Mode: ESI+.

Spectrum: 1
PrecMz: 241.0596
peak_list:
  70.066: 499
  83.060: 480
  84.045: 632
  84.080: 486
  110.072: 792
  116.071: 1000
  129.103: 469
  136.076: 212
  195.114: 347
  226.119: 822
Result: Low-mass fragments fit 116.071 C5H10NO2+, 84.080 C5H10N+, 84.045 C4H6NO+, 70.066 C4H8N+. Eluted at 0.3 min.

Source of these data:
Organism or sample type: Homo sapiens
MS platform: maXis
Study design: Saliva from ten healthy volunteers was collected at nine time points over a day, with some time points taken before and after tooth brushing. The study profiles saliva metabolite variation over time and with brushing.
Sample: extract: methanol; material: saliva; time: time point 5
Title: SEED - Saliva Metabolomics
